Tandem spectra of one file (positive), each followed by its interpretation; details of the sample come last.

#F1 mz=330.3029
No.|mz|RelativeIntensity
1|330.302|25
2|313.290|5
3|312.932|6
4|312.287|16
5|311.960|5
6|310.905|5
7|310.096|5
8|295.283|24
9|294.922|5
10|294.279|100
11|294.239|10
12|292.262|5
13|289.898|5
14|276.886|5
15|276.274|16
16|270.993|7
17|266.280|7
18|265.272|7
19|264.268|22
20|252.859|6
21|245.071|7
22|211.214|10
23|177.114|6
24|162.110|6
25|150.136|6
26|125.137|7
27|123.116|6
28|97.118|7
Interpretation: Ion formula probably C19H40NO3+. Estimated probability 0.61. Elutes at 304 s.
Peak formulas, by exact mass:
- m/z 123.116 C9H15+
- m/z 264.268 C18H34N+
- m/z 294.279 C19H36NO+
- m/z 312.287 C19H38NO2+
- m/z 330.302 precursor

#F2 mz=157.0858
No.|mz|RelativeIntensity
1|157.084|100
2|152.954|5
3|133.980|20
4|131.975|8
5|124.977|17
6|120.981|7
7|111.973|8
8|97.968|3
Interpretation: Reads as inorganic or metal-containing ion. This scan alone may not settle the call. Estimated probability 0.74. Elutes at 312 s.

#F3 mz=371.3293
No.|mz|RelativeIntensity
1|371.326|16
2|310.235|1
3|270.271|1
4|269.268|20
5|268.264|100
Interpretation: Ion formula probably C21H43N2O3+. Estimated probability 0.77. Elutes at 314 s.
Peak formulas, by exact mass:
- m/z 268.264 C17H34NO+
- m/z 371.326 precursor

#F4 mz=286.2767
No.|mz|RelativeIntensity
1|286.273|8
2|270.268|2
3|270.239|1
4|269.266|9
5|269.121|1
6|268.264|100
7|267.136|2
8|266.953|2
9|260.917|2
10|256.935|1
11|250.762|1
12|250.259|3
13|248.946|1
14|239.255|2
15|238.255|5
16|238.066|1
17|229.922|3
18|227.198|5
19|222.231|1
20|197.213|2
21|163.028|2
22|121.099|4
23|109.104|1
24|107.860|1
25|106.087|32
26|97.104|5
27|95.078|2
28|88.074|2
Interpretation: [M+H]+ of C17H35NO2; a weak lead is 1-aminoheptadec-3-ene-1,2-diol, CCCCCCCCCCCCCC=CC(O)C(N)O or something close to it. Estimated probability 0.51. Elutes at 314 s.
Peak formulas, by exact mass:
- m/z 106.087 C4H12NO2+
- m/z 227.198 C14H27O2+
- m/z 238.255 C16H32N+
- m/z 268.264 C17H34NO+
- m/z 286.273 precursor

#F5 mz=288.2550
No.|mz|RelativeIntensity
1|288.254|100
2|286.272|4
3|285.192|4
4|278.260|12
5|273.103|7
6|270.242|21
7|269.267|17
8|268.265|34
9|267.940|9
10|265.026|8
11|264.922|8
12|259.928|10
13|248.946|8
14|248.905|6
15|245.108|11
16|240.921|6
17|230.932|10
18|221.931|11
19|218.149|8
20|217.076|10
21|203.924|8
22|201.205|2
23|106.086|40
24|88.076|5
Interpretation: [M+H]+ of C16H33NO3; a weak lead is Lauryl diethanolamide, CCCCCCCCCCCC(=O)N(CCO)CCO or something close to it. Elutes at 316 s.

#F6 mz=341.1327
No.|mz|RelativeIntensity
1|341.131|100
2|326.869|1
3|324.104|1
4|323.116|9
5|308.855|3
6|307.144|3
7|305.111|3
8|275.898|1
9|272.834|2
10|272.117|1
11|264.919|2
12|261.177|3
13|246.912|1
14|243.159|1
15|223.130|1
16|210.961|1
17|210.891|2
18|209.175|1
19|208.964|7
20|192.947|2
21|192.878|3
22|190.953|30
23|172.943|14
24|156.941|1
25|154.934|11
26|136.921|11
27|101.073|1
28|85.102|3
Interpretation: Precursor loses 2 H2O to 305.111. Fragments with one fitting formula: 85.102 C6H13+. Elutes at 318 s.

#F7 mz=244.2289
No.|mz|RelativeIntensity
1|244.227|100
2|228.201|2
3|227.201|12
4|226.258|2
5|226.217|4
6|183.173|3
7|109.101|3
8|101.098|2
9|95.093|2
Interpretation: [M+H]+ of C14H29NO2; a weak lead is N-lauroylethanolamine, CCCCCCCCCCCC(=O)NCCO or something close to it. Estimated probability 0.55. Elutes at 321 s.
Peak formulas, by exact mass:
- m/z 101.098 C6H13O+
- m/z 109.101 C8H13+
- m/z 183.173 C12H23O+
- m/z 226.217 C14H28NO+
- m/z 227.201 C14H27O2+
- m/z 244.227 precursor
Possible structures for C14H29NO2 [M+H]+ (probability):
- N-lauroylethanolamine, CCCCCCCCCCCC(=O)NCCO: 55%
- 2-aminoethyl dodecanoate, CCCCCCCCCCCC(=O)OCCN: 4%
- something else: 41%

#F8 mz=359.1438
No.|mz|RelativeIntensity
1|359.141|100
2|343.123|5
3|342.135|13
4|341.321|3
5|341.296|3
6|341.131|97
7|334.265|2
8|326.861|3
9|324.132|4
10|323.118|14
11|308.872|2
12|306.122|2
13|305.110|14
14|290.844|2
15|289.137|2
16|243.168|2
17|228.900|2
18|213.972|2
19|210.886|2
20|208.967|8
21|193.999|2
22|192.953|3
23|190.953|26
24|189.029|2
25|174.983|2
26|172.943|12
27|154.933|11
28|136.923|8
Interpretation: Precursor loses H2O to 341.131, 3 H2O to 305.110. Elutes at 322 s.

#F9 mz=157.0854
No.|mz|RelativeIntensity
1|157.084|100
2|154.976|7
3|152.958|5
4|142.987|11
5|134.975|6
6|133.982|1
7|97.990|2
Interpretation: Reads as inorganic or metal-containing ion. This scan alone may not settle the call. Estimated probability 0.61. Elutes at 332 s.

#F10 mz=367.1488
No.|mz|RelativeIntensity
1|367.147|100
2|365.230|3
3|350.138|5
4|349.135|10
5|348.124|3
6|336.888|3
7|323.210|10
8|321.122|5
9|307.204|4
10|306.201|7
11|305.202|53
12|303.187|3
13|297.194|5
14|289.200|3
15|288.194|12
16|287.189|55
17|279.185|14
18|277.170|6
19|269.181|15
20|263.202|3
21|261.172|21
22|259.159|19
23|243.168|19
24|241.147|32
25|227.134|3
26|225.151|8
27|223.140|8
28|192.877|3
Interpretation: Precursor loses H2O to 349.135, SO3 to 287.189. Elutes at 343 s.

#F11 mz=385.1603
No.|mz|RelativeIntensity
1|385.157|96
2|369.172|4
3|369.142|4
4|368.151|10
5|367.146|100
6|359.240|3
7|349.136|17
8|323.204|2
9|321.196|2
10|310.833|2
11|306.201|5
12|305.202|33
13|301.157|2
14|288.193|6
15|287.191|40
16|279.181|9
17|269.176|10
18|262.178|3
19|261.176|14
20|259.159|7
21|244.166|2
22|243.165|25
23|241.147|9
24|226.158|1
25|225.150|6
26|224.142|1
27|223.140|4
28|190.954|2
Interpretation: Precursor loses 2 H2O to 349.136, SO3 to 305.202. Elutes at 347 s.

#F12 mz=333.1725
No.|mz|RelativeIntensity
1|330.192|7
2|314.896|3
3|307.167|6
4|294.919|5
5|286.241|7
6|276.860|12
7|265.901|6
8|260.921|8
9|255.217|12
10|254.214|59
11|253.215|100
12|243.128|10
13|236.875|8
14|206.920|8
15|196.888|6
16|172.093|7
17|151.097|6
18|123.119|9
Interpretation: [M+Na]+ of C14H30O5S; a weak lead is C12-ae1s (tentative), CCCCCCCCCCCCOCCOS(=O)(=O)O or something close to it. Class: Organic sulfuric acids and derivatives. This scan alone may not settle the call. Estimated probability 0.59. Elutes at 348 s.
Peak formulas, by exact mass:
- m/z 123.119 C9H15+
- m/z 151.097 C6H15O4+
- m/z 253.215 C14H30NaO2+
Possible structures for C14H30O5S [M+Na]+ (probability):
- C12-ae1s (tentative), CCCCCCCCCCCCOCCOS(=O)(=O)O: 59%
- something else: 41%

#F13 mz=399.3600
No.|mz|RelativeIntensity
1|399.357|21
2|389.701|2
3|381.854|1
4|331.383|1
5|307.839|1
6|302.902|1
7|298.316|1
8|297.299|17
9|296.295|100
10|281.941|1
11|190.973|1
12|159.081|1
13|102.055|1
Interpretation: Likely pendecamaine, CCCCCCCCCCCCCCCC(=O)NCCC[N+](C)(C)CC(=O)[O-] or a close isomer (C23H46N2O3, [M+H]+). Estimated probability 0.81. Elutes at 352 s.
Peak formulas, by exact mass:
- m/z 296.295 C19H38NO+
- m/z 399.357 precursor
Possible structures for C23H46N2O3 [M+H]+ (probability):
- pendecamaine, CCCCCCCCCCCCCCCC(=O)NCCC[N+](C)(C)CC(=O)[O-]: 81%
- something else: 19%

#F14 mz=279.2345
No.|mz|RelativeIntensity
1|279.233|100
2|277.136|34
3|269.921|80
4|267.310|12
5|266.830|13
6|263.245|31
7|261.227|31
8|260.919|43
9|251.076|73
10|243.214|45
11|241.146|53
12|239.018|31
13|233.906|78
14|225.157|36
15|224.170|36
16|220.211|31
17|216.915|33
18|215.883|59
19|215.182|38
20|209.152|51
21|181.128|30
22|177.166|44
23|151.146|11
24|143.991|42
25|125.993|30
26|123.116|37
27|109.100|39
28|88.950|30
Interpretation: Ion formula probably C18H31O2+. This scan alone may not settle the call. Much of the strong signal is not assigned to this ion. Elutes at 356 s.

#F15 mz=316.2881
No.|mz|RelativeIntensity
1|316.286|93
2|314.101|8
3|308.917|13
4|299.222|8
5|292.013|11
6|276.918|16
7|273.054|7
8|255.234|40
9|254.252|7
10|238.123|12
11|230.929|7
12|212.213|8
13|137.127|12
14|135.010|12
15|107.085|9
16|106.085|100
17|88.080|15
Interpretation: Ion formula probably C18H38NO3+. This scan alone may not settle the call. Estimated probability 0.71. Elutes at 358 s.
Peak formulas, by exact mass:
- m/z 106.085 C4H12NO2+
- m/z 107.085 C8H11+
- m/z 255.234 C16H31O2+
- m/z 316.286 precursor
Possible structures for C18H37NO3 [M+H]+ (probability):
- N,N-bis(2-hydroxyethyl)tetradecanamide, CCCCCCCCCCCCCC(=O)N(CCO)CCO: 22%
- something else: 78%

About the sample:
Species: Homo sapiens
Acquired on: maXis
Clinical group: healthy
Extract: ethanol-water 1:1
Method: C18 reverse phase, ESI positive, maXis
Material: facial skin swab
Project: Shiseido skin samples
